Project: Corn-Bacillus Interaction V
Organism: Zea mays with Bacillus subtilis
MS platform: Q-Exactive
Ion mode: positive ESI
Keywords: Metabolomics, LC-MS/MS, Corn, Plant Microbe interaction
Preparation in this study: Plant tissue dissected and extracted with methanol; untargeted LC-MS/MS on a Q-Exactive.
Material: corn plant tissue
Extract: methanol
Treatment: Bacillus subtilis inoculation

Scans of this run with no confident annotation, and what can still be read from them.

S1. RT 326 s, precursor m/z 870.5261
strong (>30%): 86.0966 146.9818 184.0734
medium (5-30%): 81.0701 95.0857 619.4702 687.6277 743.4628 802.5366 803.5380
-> Small ions: 95.0857 C7H11+, 86.0966 C5H12N+, 81.0701 C6H9+. No formula scored well. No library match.

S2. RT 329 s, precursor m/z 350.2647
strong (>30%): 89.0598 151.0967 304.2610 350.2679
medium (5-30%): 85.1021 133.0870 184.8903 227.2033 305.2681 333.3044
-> Small ions: 89.0598 C4H9O2+, 85.1021 C6H13+. Commonly read as 89.0598 (polyethylene glycol unit), though other structures fit. Candidate ion formulas, none certain: C16H36N3O5+, score 0.13. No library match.

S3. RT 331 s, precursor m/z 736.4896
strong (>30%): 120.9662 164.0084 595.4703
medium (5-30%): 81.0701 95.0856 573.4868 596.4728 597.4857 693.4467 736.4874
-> Composition C41H71NO8P+; not identified further. This scan alone may not settle the call.

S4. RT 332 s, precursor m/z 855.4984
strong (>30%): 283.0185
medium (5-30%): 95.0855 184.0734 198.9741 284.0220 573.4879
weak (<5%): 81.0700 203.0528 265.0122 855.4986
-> Tentatively the lipid PI 34:3 (C43H77O13P, [M+Na]+). Another ion of the same compound would help confirm this.
Peak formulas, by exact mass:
81.0700 C6H9+
95.0855 C7H11+
184.0734 C9H12O4+•
203.0528 C6H12NaO6+
283.0185 C6H13NaO9P+
855.4986 precursor

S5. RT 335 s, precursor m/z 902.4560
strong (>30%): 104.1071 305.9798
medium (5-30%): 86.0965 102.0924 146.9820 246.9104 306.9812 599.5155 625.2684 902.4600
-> Small ions: 104.1071 C5H14NO+, 86.0965 C5H12N+. Commonly read as 104.1071 (choline), though other structures fit. No formula scored well. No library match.

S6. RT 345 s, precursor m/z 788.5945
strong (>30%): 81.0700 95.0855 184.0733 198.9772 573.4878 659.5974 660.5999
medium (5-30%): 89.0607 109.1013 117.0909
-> Small ions: 109.1013 C8H13+, 95.0855 C7H11+, 89.0607 C4H9O2+, 81.0700 C6H9+. Commonly read as 89.0607 (polyethylene glycol unit), though other structures fit. No formula scored well. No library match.

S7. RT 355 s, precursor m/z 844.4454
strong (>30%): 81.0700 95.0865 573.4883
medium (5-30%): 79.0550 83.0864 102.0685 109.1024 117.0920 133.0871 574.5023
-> Small ions: 117.0920 C6H13O2+, 95.0865 C7H11+, 83.0864 C6H11+, 81.0700 C6H9+, 79.0550 C6H7+. No formula scored well. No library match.

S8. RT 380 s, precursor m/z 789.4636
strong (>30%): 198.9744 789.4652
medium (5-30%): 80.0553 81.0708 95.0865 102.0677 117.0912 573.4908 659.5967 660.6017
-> Small ions: 117.0912 C6H13O2+, 95.0865 C7H11+, 81.0708 C6H9+. No formula scored well. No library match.

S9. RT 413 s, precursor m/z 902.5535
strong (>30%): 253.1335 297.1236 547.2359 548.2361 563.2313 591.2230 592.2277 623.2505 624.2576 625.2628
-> Best ion formula, uncertain: C55H73N4O7+. The selected precursor is its M+1 isotope peak.
